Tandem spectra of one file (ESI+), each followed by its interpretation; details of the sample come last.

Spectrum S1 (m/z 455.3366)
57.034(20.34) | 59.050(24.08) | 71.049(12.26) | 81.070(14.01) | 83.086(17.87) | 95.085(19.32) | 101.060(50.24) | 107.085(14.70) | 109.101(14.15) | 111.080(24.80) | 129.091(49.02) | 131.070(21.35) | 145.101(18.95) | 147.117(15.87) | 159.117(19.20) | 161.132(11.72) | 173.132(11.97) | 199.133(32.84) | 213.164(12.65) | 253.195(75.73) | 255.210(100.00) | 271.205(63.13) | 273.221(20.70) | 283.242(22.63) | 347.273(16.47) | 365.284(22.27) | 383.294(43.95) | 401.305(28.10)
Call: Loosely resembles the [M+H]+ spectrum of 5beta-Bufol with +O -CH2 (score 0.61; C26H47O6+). Neutral losses: 3 H2O to 401.305. Fragments with one fitting formula: 173.132 C13H17+, 161.132 C12H17+, 159.117 C12H15+, 147.117 C11H15+, 145.101 C11H13+, 131.070 C6H11O3+, 129.091 C7H13O2+, 111.080 C7H11O+, 109.101 C8H13+, 107.085 C8H11+, 101.060 C5H9O2+, 95.085 C7H11+, 83.086 C6H11+, 81.070 C6H9+, 71.049 C4H7O+, 59.050 C3H7O+, 57.034 C3H5O+. Retention 4.2 min.

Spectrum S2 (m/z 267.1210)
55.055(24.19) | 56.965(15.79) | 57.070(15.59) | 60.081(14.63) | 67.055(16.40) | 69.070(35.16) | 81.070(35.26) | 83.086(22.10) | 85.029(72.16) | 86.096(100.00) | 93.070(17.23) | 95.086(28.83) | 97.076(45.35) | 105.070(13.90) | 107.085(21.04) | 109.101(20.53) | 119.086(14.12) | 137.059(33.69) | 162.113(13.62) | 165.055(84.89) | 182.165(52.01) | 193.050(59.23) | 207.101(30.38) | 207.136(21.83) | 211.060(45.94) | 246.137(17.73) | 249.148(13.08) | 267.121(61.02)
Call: Fragments with one fitting formula: 162.113 C7H16NO3+, 119.086 C9H11+, 109.101 C8H13+, 107.085 C8H11+, 105.070 C8H9+, 97.076 C5H9N2+, 95.086 C7H11+, 93.070 C7H9+, 86.096 C5H12N+, 85.029 C4H5O2+, 83.086 C6H11+, 81.070 C6H9+, 69.070 C5H9+, 67.055 C5H7+, 60.081 C3H10N+, 57.070 C4H9+, 55.055 C4H7+. Often a marker: 86.096 (leucine or isoleucine immonium), 85.029 (the acylcarnitine marker); isomers are possible. Retention 4.3 min.

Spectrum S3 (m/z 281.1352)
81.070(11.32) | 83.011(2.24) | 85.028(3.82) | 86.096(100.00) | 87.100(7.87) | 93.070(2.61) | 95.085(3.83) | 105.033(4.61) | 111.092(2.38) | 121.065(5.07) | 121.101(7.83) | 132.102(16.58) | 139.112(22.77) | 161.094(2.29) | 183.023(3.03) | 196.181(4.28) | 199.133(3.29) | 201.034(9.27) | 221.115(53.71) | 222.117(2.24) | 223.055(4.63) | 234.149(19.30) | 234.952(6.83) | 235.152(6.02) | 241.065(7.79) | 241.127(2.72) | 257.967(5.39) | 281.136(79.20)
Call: Neutral losses: C2H4O2 to 221.115. Fragments with one fitting formula: 139.112 C9H15O+, 132.102 C6H14NO2+, 121.101 C9H13+, 86.096 C5H12N+, 81.070 C6H9+. Often a marker: 86.096 (leucine or isoleucine immonium); isomers are possible. Retention 4.2 min.

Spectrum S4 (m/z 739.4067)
55.055(20.42) "C4H7+" | 67.055(24.23) "C5H7+" | 71.049(12.77) "C4H7O+" | 79.054(63.43) "C6H7+" | 81.034(100.00) "C5H5O+" | 81.070(35.72) "C6H9+" | 83.049(58.89) "C5H7O+" | 89.060(16.83) "C4H9O2+" | 91.054(37.52) "C7H7+" | 93.070(36.77) "C7H9+" | 95.049(42.04) "C6H7O+" | 95.085(24.88) "C7H11+" | 97.065(22.74) "C6H9O+" | 105.070(36.18) "C8H9+" | 107.049(22.73) "C7H7O+" | 107.085(17.99) "C8H11+" | 109.065(14.43) "C7H9O+" | 117.070(19.43) "C9H9+" | 119.085(18.30) "C9H11+" | 121.065(14.12) "C8H9O+" | 123.080(19.82) "C8H11O+" | 129.070(14.37) "C10H9+" | 131.085(37.84) "C10H11+" | 133.101(14.66) | 145.101(14.98) "C11H13+" | 149.096(15.30) "C10H13O+" | 157.102(12.54) "C12H13+" | 739.409(50.98) "C33H64NaO16+ precursor"
Call: C33H64NaO16+; most likely C33H64O16 as [M+Na]+. No structure assigned. Another ion of the same compound would help confirm this. (p = 0.84). Retention 4.2 min.

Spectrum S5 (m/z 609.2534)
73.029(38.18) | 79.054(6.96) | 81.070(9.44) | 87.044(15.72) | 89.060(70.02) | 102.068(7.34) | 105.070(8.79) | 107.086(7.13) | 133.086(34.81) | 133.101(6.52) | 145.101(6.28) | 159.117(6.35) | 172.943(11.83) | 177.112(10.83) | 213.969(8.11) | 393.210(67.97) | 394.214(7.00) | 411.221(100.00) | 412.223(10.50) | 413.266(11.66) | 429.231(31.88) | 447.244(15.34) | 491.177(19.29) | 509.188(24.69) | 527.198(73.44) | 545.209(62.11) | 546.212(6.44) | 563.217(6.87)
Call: Fragments with one fitting formula: 159.117 C12H15+, 145.101 C11H13+, 107.086 C8H11+, 105.070 C8H9+, 89.060 C4H9O2+, 87.044 C4H7O2+, 81.070 C6H9+, 79.054 C6H7+, 73.029 C3H5O2+. Often a marker: 89.060 (polyethylene glycol unit); isomers are possible. Retention 4.3 min.

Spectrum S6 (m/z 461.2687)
60.081(6.34) | 67.054(2.60) "C5H7+" | 73.029(2.41) "C3H5O2+" | 81.070(6.07) "C6H9+" | 84.081(2.15) | 85.028(56.74) "C4H5O2+" | 86.096(1.97) | 87.044(2.69) "C4H7O2+" | 89.060(9.44) "C4H9O2+" | 93.070(2.07) | 95.085(10.33) "C7H11+" | 107.085(2.75) "C8H11+" | 109.101(3.89) "C8H13+" | 113.060(2.89) "C6H9O2+" | 119.085(2.52) "C9H11+" | 130.086(6.67) | 133.086(4.54) | 133.101(2.05) | 144.102(8.78) | 161.132(2.96) "C12H17+" | 165.091(2.22) | 179.143(3.36) "C12H19O+" | 281.174(13.10) | 299.138(3.27) | 371.241(3.82) | 389.251(34.25) "C18H38NaO7+ (C3H4O2 lost)" | 390.255(2.36) | 461.271(100.00) "C21H42NaO9+ precursor"
Call: C21H42NaO9+; most likely C21H42O9 as [M+Na]+. No structure assigned. A better scan would help confirm this. (p = 0.78). Retention 4.2 min.
Possible structures for C21H42O9 [M+Na]+ (probability): CCCCCCOCCOCCOCCOCCOCCOCCOCCC(=O)O: 28%; CC(O)COC(C)COC(C)COC(C)COC(C)COC(C)COCCC(=O)O: 12%; none of these: 60%

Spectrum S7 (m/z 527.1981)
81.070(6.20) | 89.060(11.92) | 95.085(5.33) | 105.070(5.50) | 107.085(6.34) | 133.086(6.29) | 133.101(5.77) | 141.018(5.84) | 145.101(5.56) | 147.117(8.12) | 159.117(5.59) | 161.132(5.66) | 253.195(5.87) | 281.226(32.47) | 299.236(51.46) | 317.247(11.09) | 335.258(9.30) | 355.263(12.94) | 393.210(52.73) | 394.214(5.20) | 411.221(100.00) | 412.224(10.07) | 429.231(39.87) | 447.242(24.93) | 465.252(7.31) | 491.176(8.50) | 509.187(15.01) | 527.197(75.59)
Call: Neutral losses: H2O to 509.187, SO3 to 447.242. Fragments with one fitting formula: 161.132 C12H17+, 159.117 C12H15+, 147.117 C11H15+, 145.101 C11H13+, 107.085 C8H11+, 105.070 C8H9+, 95.085 C7H11+, 89.060 C4H9O2+, 81.070 C6H9+. Retention 4.3 min.

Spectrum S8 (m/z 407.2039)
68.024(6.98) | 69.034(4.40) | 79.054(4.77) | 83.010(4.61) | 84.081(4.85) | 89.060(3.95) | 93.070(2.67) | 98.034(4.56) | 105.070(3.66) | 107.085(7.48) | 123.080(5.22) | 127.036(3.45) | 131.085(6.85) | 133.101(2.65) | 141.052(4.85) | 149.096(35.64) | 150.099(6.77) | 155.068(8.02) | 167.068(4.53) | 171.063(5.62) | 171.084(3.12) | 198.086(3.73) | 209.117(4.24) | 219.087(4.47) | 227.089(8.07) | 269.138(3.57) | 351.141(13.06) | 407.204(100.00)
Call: Neutral losses: C4H8 to 351.141. Fragments with one fitting formula: 149.096 C10H13O+, 131.085 C10H11+, 107.085 C8H11+, 105.070 C8H9+, 93.070 C7H9+, 89.060 C4H9O2+, 84.081 C5H10N+, 79.054 C6H7+, 69.034 C4H5O+, 68.024 C2H2N3+. Retention 4.1 min.

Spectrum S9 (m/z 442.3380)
57.034(9.53) "C3H5O+" | 59.050(100.00) "C3H7O+" | 99.080(2.44) | 115.075(5.15) "C6H11O2+" | 117.091(42.46) "C6H13O2+" | 159.117(2.30) | 175.133(16.33) "C9H19O3+" | 233.175(5.46) "C12H25O4+" | 255.210(2.89) | 335.236(5.33) | 353.247(22.88) | 354.251(2.89) | 371.258(19.87) | 372.261(2.48) | 389.269(4.18) | 425.311(2.81)
Call: Tentative composition C21H48NO8+. Another ion of the same compound would help confirm this. (p = 0.79). Retention 4.2 min.

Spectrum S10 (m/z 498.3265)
67.055(5.52) "C5H7+" | 69.070(2.94) | 73.029(7.51) "C3H5O2+" | 81.070(8.32) "C6H9+" | 87.044(4.32) "C4H7O2+" | 89.060(20.48) "C4H9O2+" | 93.070(3.22) | 95.086(5.00) "C7H11+" | 99.080(5.44) "C6H11O+" | 105.070(3.06) | 107.085(4.57) "C8H11+" | 109.101(9.92) "C8H13+" | 119.086(4.39) "C9H11+" | 121.101(3.24) | 131.086(2.84) | 133.086(9.18) | 133.101(5.06) | 135.117(2.65) | 145.101(3.60) | 147.117(3.08) | 157.101(3.38) | 159.117(4.37) "C12H15+" | 199.133(100.00) "C11H19O3+" | 200.136(3.74) | 229.143(12.88) "C12H21O4+" | 253.195(3.02) | 261.109(23.27) | 351.162(2.86)
Call: C23H48NO10+; most likely C23H44O10 as [M+NH4]+. No structure assigned. (p = 0.79). Retention 4.3 min.

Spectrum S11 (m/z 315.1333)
81.070(8.31) "C6H9+" | 85.028(5.03) "C4H5O2+" | 85.065(10.42) "C5H9O+" | 86.096(4.31) "C5H12N+" | 93.070(4.71) "C7H9+" | 95.085(4.05) "C7H11+" | 107.086(3.66) "C8H11+" | 109.065(4.76) "C7H9O+" | 127.075(6.16) "C7H11O2+" | 135.117(6.38) "C10H15+" | 136.076(3.48) "C8H10NO+" | 149.060(14.61) "C9H9O2+" | 150.091(2.98) "C9H12NO+" | 161.071(10.59) "C9H9N2O+" | 174.091(3.64) "C11H12NO+" | 204.102(4.85) "C12H14NO2+" | 212.201(25.46) | 227.117(3.46) "C14H15N2O+ (C3H4O3 lost)" | 242.104(3.03) | 243.113(36.08) "C14H15N2O2+ (C3H4O2 lost)" | 244.116(2.55) | 246.112(8.65) "C14H16NO3+ (C3H3NO lost)" | 255.113(3.11) "C15H15N2O2+ (C2H4O2 lost)" | 256.134(4.39) "C16H18NO2+ (CHNO2 lost)" | 269.128(11.76) "C16H17N2O2+ (CH2O2 lost)" | 287.139(13.60) "C16H19N2O3+ (CO lost)" | 297.122(12.27) "C17H17N2O3+ (H2O lost)" | 315.133(100.00) "C17H19N2O4+ precursor"
Call: C17H19N2O4+; most likely C17H18N2O4 as [M+H]+. No structure assigned. (p = 0.82). Retention 4.2 min.

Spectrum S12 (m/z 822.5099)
55.055(19.97) "C4H7+" | 67.055(24.78) "C5H7+" | 71.049(13.32) "C4H7O+" | 79.054(62.30) "C6H7+" | 81.034(100.00) "C5H5O+" | 81.070(33.84) "C6H9+" | 83.049(55.52) "C5H7O+" | 89.060(34.57) | 91.054(35.47) "C7H7+" | 93.070(33.01) "C7H9+" | 95.049(44.43) "C6H7O+" | 95.085(24.23) "C7H11+" | 97.065(22.22) "C6H9O+" | 105.070(35.79) "C8H9+" | 107.049(24.11) "C7H7O+" | 107.086(17.16) "C8H11+" | 109.065(13.20) "C7H9O+" | 117.070(19.91) "C9H9+" | 119.085(18.04) "C9H11+" | 123.080(17.98) "C8H11O+" | 125.060(14.54) "C7H9O2+" | 129.070(19.46) "C10H9+" | 131.085(37.99) "C10H11+" | 133.086(16.50) | 133.101(16.49) | 149.096(14.98) "C10H13O+" | 157.101(13.82) "C12H13+" | 215.128(63.62) "C11H19O4+"
Call: Tentative composition C48H72NO10+. Another ion of the same compound would help confirm this. (p = 0.68). Retention 4.3 min.

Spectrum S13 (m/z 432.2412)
57.070(13.81) "C4H9+" | 67.055(6.06) "C5H7+" | 81.070(8.55) "C6H9+" | 85.065(18.26) "C5H9O+" | 86.096(4.76) "C5H12N+" | 89.060(17.50) | 91.054(4.25) "C7H7+" | 93.070(5.57) "C7H9+" | 95.085(6.98) "C7H11+" | 107.085(5.46) "C8H11+" | 109.101(7.28) "C8H13+" | 119.085(4.45) "C9H11+" | 131.085(5.66) "C10H11+" | 133.086(9.54) | 133.101(7.40) | 137.096(96.78) "C9H13O+" | 139.112(7.64) "C9H15O+" | 151.112(7.12) "C10H15O+" | 173.117(5.08) "C9H17O3+" | 173.132(9.48) "C13H17+" | 191.143(8.09) "C13H19O+" | 250.126(5.96) | 268.136(7.57) "C14H22NO2S+" | 275.200(13.89) "C18H27O2+" | 293.210(100.00) "C18H29O3+" | 294.213(7.50) | 314.141(17.14) "C15H24NO4S+" | 414.231(6.48) "C21H36NO5S+ (H2O lost)"
Call: Tentative composition C21H38NO6S+. A better scan would help confirm this. (p = 0.75). Retention 4.2 min.

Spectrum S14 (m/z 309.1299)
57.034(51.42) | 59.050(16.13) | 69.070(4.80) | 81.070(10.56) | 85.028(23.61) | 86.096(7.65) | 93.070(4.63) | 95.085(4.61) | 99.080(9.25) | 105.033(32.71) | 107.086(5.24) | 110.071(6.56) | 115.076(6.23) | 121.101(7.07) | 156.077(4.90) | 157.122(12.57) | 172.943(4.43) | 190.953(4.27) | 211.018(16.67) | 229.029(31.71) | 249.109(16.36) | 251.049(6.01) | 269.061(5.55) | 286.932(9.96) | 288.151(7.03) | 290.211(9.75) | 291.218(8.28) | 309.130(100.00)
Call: Neutral losses: C2H4O2 to 249.109. Fragments with one fitting formula: 157.122 C9H17O2+, 121.101 C9H13+, 115.076 C6H11O2+, 107.086 C8H11+, 95.085 C7H11+, 93.070 C7H9+, 86.096 C5H12N+, 85.028 C4H5O2+, 81.070 C6H9+, 69.070 C5H9+, 59.050 C3H7O+, 57.034 C3H5O+. Retention 4.3 min.

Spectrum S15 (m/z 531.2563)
71.049(9.07) "C4H7O+" | 73.029(18.38) "C3H5O2+" | 80.055(7.10) | 81.070(7.18) "C6H9+" | 87.044(20.94) "C4H7O2+" | 89.060(57.71) "C4H9O2+" | 93.070(4.98) "C7H9+" | 95.085(5.40) "C7H11+" | 102.068(6.99) | 103.075(5.04) "C5H11O2+" | 124.081(5.17) | 133.086(30.83) | 142.939(13.71) | 154.933(5.17) | 172.943(23.83) | 177.112(11.01) "C8H17O4+" | 187.148(6.30) "C14H19+" | 190.953(15.50) | 195.959(12.95) | 199.021(7.95) "C6H8NaO6+" | 213.969(9.72) | 355.224(100.00) "C21H32NaO3+" | 356.229(7.99) | 425.130(12.32) | 426.134(5.81) | 443.141(29.03) | 444.145(13.02) | 531.257(97.80) "C27H40NaO9+ precursor"
Call: C27H40NaO9+; most likely C27H40O9 as [M+Na]+. No structure assigned. (p = 0.90). Retention 4.2 min.
Possible structures for C27H40O9 [M+Na]+ (probability): CC12CCC(O)CC1=CCC1C2CCC2(C)C(C(=O)COC3OC(C(=O)O)C(O)C(O)C3O)CCC12: 39%; CC(=O)C1(O)CCC2C3CCC4CC(OC5OC(C(=O)O)C(O)C(O)C5O)=CCC4(C)C3CCC21C: 4%; none of these: 57%

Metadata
Source: Homo sapiens
Mass spectrometer: Q Exactive
Study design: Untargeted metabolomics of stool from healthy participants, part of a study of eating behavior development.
Method: C18 RP-UHPLC, Q Exactive, positive mode
Material: stool
Extract: ethanol-water (9:1)
Clinical group: healthy
Project: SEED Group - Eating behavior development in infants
Tags: Metabolomics
